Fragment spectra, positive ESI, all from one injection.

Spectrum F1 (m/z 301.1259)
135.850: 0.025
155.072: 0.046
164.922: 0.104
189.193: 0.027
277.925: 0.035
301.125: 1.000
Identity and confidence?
Best ion formula, uncertain: C12H22NaO7+. This scan alone may not settle the call. Retention time: 0.4 min.

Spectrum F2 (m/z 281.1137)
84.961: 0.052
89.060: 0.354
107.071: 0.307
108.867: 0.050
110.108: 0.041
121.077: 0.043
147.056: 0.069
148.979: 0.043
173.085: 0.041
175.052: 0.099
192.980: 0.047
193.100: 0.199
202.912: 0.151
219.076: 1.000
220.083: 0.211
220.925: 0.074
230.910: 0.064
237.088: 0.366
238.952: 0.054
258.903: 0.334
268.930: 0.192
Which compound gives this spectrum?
Best ion formula, uncertain: C13H17N2O5+. Retention time: 0.4 min.
Candidates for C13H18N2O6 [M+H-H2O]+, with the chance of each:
- Cc1ccc(NC(=O)OCCO)cc1NC(=O)OCCO 0.30
- something else 0.70

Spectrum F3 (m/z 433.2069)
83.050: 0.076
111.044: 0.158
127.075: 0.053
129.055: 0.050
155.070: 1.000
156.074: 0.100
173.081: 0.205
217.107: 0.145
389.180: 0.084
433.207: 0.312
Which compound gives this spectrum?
Tentatively 1,4,7,14,17,20-hexaoxacyclohexacosane-8,13,21,26-tetrone, O=C1CCCCC(=O)OCCOCCOC(=O)CCCCC(=O)OCCOCCO1 (C20H32O10, [M+H]+). Likely class: Carboxylic acids and derivatives. Retention time: 0.4 min.
Candidates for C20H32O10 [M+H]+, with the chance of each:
- 1,4,7,14,17,20-hexaoxacyclohexacosane-8,13,21,26-tetrone, O=C1CCCCC(=O)OCCOCCOC(=O)CCCCC(=O)OCCOCCO1 0.67
- something else 0.33

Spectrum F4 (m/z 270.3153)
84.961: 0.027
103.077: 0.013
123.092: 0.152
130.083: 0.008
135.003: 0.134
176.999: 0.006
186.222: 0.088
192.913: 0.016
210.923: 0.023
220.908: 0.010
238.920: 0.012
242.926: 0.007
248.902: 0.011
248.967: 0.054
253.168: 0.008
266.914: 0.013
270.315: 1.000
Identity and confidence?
Best ion formula, uncertain: C18H40N+. This scan alone may not settle the call. Retention time: 0.4 min.

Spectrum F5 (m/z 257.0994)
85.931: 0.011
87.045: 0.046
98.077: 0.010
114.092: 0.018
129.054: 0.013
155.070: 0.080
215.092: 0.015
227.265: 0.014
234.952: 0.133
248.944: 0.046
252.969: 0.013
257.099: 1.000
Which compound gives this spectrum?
Best ion formula, uncertain: C10H18NaO6+. Retention time: 0.4 min.

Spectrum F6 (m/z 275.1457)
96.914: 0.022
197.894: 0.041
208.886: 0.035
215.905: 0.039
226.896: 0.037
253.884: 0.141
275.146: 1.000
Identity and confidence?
Reads as inorganic or metal-containing ion. Retention time: 0.4 min.

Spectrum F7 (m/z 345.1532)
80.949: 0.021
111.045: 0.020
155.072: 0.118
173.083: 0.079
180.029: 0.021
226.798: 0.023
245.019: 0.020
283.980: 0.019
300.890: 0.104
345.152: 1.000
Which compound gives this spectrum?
Best ion formula, uncertain: C16H25O8+. This ion alone may not settle the call. Retention time: 0.4 min.

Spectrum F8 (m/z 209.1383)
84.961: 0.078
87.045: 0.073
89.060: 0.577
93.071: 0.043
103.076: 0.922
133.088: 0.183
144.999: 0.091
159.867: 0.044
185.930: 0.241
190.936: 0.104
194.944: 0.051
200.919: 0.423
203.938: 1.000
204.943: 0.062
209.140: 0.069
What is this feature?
Composition C9H21O5+; not identified further. Retention time: 0.4 min.

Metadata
Mass spectrometer: Q Exactive
Study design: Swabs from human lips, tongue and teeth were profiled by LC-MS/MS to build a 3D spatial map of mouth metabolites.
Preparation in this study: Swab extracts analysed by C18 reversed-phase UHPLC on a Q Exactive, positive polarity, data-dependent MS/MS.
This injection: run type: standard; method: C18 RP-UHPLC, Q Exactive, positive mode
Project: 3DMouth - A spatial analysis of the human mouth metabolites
Keywords: Human, Swab, Mouth, Teeth
